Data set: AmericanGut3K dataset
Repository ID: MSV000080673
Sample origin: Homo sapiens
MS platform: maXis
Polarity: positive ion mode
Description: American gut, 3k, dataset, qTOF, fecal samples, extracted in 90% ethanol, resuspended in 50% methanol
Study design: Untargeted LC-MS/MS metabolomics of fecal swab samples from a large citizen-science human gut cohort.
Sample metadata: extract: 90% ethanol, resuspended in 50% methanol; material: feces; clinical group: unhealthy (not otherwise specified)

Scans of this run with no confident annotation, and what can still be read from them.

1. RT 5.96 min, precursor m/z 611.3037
- STRONG (25-100%): 611.304 [precursor]
- WEAK (0-25%): 609.325 / 608.407 / 552.289 / 551.285 / 549.305 [C28H46NaO9+ (CH2O3 lost)] / 492.262 / 491.262 / 432.245 / 431.241 [C23H36NaO6+ (C6H12O6 lost)] / 387.263 / 372.221 / 371.218 [C21H32NaO4+] / 341.302 / 289.215 [C19H29O2+] / 255.098 [C14H16NaO3+] / 249.256 / 229.193 / 227.202 / 177.114 / 174.132 / 159.115 [C12H15+] / 133.087 / 131.084 [C10H11+] / 119.084 / 109.067 / 93.056 / 89.059 [C4H9O2+]
Best ion formula, uncertain: C29H48NaO12+. A better scan would help confirm this.

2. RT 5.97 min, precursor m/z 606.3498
- STRONG (25-100%): 606.349 [precursor] / 603.407 / 530.298 [C26H44NO10+ (C3H8O2 lost)] / 529.301 [C27H45O10+ (C2H7NO2 lost)] / 469.281 / 409.261 [C26H35NO3+•] / 349.237 [C21H33O4+] / 289.213 / 229.195 [C17H25+] / 159.116 [C12H15+] / 147.116 [C11H15+] / 131.084
- WEAK (0-25%): 604.414 / 551.288 / 527.324 / 491.259 / 429.261 [C26H37O5+ (C3H15NO7 lost)] / 371.223 / 230.201 / 173.131 / 171.120 / 161.132 [C12H17+] / 133.101 [C10H13+] / 133.086 [C6H13O3+] / 119.086 [C9H11+] / 117.069 [C9H9+] / 109.100 [C8H13+] / 83.084
The ion is C29H52NO12+. A better scan would help confirm this.

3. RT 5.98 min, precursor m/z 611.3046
- STRONG (25-100%): 611.304 [precursor]
- WEAK (0-25%): 609.326 / 608.361 / 595.416 / 552.291 / 551.286 [C29H43O10+ (H5NaO2 lost)] / 549.304 [C28H46NaO9+ (CH2O3 lost)] / 493.276 / 492.261 / 491.258 [C25H40NaO8+ (C4H8O4 lost)] / 489.280 [C26H42NaO7+ (C3H6O5 lost)] / 432.245 / 431.241 [C23H36NaO6+ (C6H12O6 lost)] / 372.227 [C21H33NaO4+•] / 371.218 [C21H32NaO4+] / 311.200 [C21H27O2+] / 289.214 / 249.255 / 230.204 [C17H26+•] / 229.194 [C17H25+] / 159.112 / 147.118 / 145.100 / 135.118 [C10H15+] / 135.078 [C7H12NaO+] / 133.085 [C6H13O3+] / 89.059 [C4H9O2+] / 87.043 [C4H7O2+]
Best ion formula, uncertain: C29H48NaO12+. A better scan would help confirm this.

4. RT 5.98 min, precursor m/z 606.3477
- STRONG (25-100%): 606.352 [precursor] / 603.408 / 530.303 / 529.300 [C27H45O10+ (C2H7NO2 lost)] / 469.279 [C25H41O8+ (C4H11NO4 lost)] / 349.233 / 229.193 [C17H25+] / 159.115 / 133.102 [C10H13+]
- WEAK (0-25%): 604.412 / 551.283 / 549.296 / 527.317 / 470.281 / 431.238 / 409.260 / 290.224 [C19H30O2+•] / 289.217 [C19H29O2+] / 230.196 / 187.152 / 173.134 / 149.129 / 148.120 / 147.116 [C11H15+] / 145.097 / 131.084 / 95.086 [C7H11+] / 89.058
Best ion formula, uncertain: C29H52NO12+. A better scan would help confirm this.

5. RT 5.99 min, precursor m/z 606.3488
- STRONG (25-100%): 603.410 / 529.303 [C27H45O10+ (C2H7NO2 lost)] / 469.281 / 289.217 [C19H29O2+] / 229.197
- WEAK (0-25%): 606.355 / 604.408 / 604.361 / 549.314 / 530.303 / 527.327 / 489.291 [C21H45O12+ (C8H7N lost)] / 470.282 / 409.261 [C26H35NO3+•] / 350.247 / 349.238 [C21H33O4+] / 307.227 [C19H31O3+] / 290.224 / 247.203 / 173.131 [C13H17+] / 159.117 [C12H15+] / 147.115 / 145.099 / 133.100 [C10H13+] / 131.083 / 121.100 [C9H13+] / 89.059 [C4H9O2+] / 87.042
Best ion formula, uncertain: C29H52NO12+. A better scan would help confirm this.

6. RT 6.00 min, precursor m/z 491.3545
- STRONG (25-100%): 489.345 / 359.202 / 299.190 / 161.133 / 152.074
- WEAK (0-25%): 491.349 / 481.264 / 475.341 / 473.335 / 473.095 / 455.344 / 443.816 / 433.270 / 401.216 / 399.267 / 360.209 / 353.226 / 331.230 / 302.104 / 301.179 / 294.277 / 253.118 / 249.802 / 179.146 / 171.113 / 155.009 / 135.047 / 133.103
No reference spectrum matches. Formula: undetermined.

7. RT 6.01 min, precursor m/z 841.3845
- STRONG (25-100%): 841.384 [precursor]
- WEAK (0-25%): 839.524 / 839.410 / 838.522 / 838.468 / 838.023 / 837.505 / 837.425 / 782.353 [C41H48N7O9+ (H6NNaO lost)] / 781.368 / 761.378 / 760.399 [C40H54N7O8+ (CNNaO2 lost)] / 722.342 / 721.350 / 661.318 / 541.277 / 503.297 / 502.292 / 459.266 / 433.182 / 400.261 / 399.256 / 340.236 / 339.231 / 280.214 / 279.209 / 194.105 [C10H14N2O2+•] / 191.088
Best ion formula, uncertain: C41H54N8NaO10+. A better scan would help confirm this.

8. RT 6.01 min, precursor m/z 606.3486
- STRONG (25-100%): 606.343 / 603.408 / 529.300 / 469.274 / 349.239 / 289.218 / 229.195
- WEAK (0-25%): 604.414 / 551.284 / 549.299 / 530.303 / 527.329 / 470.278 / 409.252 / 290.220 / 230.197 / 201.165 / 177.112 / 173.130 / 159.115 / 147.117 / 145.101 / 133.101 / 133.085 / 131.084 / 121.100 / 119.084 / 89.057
Best ion formula, uncertain: C29H52NO12+. A better scan would help confirm this.

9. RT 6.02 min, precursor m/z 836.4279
- STRONG (25-100%): 836.418 [precursor] / 781.360 / 759.381 [C37H59O16+ (C2H7NO2 lost)] / 459.274 [C27H39O6+] / 400.249 [C24H34NO4+] / 399.254 / 339.235 [C16H35O7+] / 279.210 [C21H27+] / 197.133 [C15H17+] / 171.116 [C13H15+] / 147.118 / 119.087
- WEAK (0-25%): 833.979 / 779.383 / 761.390 [C37H61O16+ (C2H5NO2 lost)] / 760.382 / 659.341 [C36H51O11+ (C3H15NO7 lost)] / 520.302 [C29H44O8+•] / 495.345 / 340.229 / 337.250 [C24H33O+] / 199.146 / 181.102 / 157.104 / 143.088 / 129.071 / 121.098 / 89.059 [C4H9O2+]
Best ion formula, uncertain: C39H66NO18+.

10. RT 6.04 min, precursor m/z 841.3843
- STRONG (25-100%): 841.386 [precursor]
- WEAK (0-25%): 839.410 / 838.423 / 837.389 / 806.123 / 783.385 [C41H51N8O8+ (H3NaO2 lost)] / 782.356 [C40H51N6NaO9+•] / 781.365 / 779.370 / 761.403 / 760.410 / 722.341 / 721.346 / 661.337 / 541.319 / 541.277 / 502.290 / 482.271 / 339.230 / 307.260 / 280.217 / 279.213 [C10H27N6O3+] / 185.130 / 177.113 / 147.117 [C11H15+] / 145.100 / 133.086 / 131.072
Best ion formula, uncertain: C41H54N8NaO10+. A better scan would help confirm this.

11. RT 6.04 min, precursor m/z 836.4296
- STRONG (25-100%): 836.428 [precursor] / 781.354 / 759.399 [C34H63O18+ (C5H3N lost)] / 601.293 / 399.254 [C25H35O4+] / 340.235 / 339.233 [C23H31O2+] / 280.214 / 279.211 [C21H27+] / 145.100 [C11H13+]
- WEAK (0-25%): 834.516 / 834.455 / 833.563 / 760.392 [C33H62NO18+ (C6H4 lost)] / 639.333 [C33H51O12+ (C6H15NO6 lost)] / 541.286 [C24H45O13+] / 407.245 / 361.218 [C25H29O2+] / 209.131 [C16H17+] / 197.132 [C15H17+] / 195.113 / 187.149 [C14H19+] / 173.132 [C13H17+] / 169.101 [C13H13+] / 159.119 / 155.086 [C12H11+] / 143.086 [C11H11+] / 131.084
Best ion formula, uncertain: C39H66NO18+. This ion alone may not settle the call.

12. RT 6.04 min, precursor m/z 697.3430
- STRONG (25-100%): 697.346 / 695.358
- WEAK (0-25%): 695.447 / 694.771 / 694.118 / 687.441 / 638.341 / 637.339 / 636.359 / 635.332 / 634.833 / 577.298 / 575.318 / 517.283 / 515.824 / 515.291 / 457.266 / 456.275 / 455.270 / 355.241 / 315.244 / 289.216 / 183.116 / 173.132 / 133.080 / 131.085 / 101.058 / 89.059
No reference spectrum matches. Formula: undetermined. Fragments with one fitting formula: 173.132 C13H17+, 131.085 C10H11+, 89.059 C4H9O2+.

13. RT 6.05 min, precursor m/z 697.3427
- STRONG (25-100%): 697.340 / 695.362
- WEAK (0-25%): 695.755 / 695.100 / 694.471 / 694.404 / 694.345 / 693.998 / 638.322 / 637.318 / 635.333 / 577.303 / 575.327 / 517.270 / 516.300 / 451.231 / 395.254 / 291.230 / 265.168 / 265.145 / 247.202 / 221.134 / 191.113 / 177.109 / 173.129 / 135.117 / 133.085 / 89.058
Best ion formula, uncertain: C33H54NaO14+. A better scan would help confirm this.

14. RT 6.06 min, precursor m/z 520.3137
- STRONG (25-100%): 443.264 [C23H39O8+ (C2H7NO2 lost)] / 204.183 / 203.179 [C15H23+]
- WEAK (0-25%): 520.312 [precursor] / 518.334 / 517.292 / 512.320 / 463.271 / 444.269 / 441.282 / 403.255 / 384.242 / 383.241 [C21H35O6+ (C4H11NO4 lost)] / 322.254 [C23H32N+ (C2H14O10 lost)] / 321.246 / 263.236 [C18H31O+] / 184.072 [C9H12O4+•] / 177.115 / 161.132 [C12H17+] / 159.098 / 147.116 [C11H15+] / 133.084 / 121.102 / 119.084 / 102.067 / 95.086 / 87.039 / 79.055
The ion is C25H46NO10+. A better scan would help confirm this.

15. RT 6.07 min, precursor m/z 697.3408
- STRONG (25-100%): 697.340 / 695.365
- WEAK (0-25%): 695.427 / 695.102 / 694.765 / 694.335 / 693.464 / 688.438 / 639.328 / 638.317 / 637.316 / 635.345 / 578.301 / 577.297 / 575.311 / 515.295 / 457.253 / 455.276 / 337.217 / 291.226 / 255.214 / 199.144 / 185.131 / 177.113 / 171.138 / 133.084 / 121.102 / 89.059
Best ion formula, uncertain: C33H54NaO14+.

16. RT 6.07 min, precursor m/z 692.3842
- STRONG (25-100%): 692.391 [precursor] / 616.342 [C31H52O12+•] / 615.336 [C31H51O12+ (C2H7NO2 lost)] / 555.317 [C29H47O10+ (C4H11NO4 lost)] / 495.292 [C27H43O8+ (C6H15NO6 lost)] / 435.273 [C25H39O6+] / 375.259 / 315.231 [C21H31O2+] / 313.255 / 256.214 / 255.210 [C19H27+] / 199.148 [C15H19+] / 171.116 [C13H15+] / 159.114 / 133.084 / 89.060 [C4H9O2+] / 87.044 [C4H7O2+]
- WEAK (0-25%): 690.442 / 637.318 / 613.366 / 221.135 / 185.136 / 177.106 / 173.126 / 147.120 / 145.098 / 144.076 / 131.085 [C10H11+]
Best ion formula, uncertain: C33H58NO14+. A better scan would help confirm this.

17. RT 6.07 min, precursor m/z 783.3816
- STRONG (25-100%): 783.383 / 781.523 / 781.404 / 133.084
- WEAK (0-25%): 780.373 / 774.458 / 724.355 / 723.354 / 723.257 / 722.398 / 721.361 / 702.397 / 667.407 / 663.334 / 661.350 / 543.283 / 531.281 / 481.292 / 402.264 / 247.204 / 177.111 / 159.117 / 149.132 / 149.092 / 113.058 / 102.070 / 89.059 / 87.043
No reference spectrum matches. Formula: undetermined. Fragments with one fitting formula: 159.117 C12H15+, 149.132 C11H17+, 89.059 C4H9O2+. Possible markers: 89.059 (polyethylene glycol unit).

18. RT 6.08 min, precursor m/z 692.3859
- STRONG (25-100%): 692.384 [precursor] / 690.428 / 637.319 / 616.346 [C31H52O12+•] / 615.337 [C31H51O12+ (C2H7NO2 lost)] / 397.239 / 315.231 [C21H31O2+] / 291.230 [C19H31O2+] / 255.212 [C19H27+] / 247.204 [C17H27O+] / 199.145 / 187.148 [C14H19+] / 177.116 / 173.131 / 133.085 [C6H13O3+] / 89.060 [C4H9O2+] / 87.042
- WEAK (0-25%): 689.439 / 635.340 / 577.301 [C31H45O10+ (C2H13NO4 lost)] / 555.320 [C32H45NO7+•] / 495.292 [C27H43O8+ (C6H15NO6 lost)] / 435.275 [C25H39O6+] / 375.256 [C26H33NO+•] / 221.139 [C10H21O5+] / 186.140 [C14H18+•] / 165.090 [C10H13O2+] / 147.120
Best ion formula, uncertain: C33H58NO14+.

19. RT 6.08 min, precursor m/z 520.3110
- STRONG (25-100%): 443.266 [C23H39O8+ (C2H7NO2 lost)] / 203.179 [C15H23+]
- WEAK (0-25%): 518.280 / 496.293 / 465.246 / 454.174 / 444.266 / 441.285 [C24H41O7+ (CH5NO3 lost)] / 403.241 / 383.246 / 343.247 [C19H35O5+ (C6H11NO5 lost)] / 323.220 [C19H31O4+ (C6H15NO6 lost)] / 283.210 / 227.197 / 221.184 / 204.181 / 184.071 / 175.143 / 166.090 / 161.131 [C12H17+] / 147.114 / 133.098 / 105.070 [C8H9+] / 93.069 [C7H9+] / 89.057 / 87.041 / 85.100 [C6H13+] / 81.070 [C6H9+]
The ion is C25H46NO10+. A better scan would help confirm this.
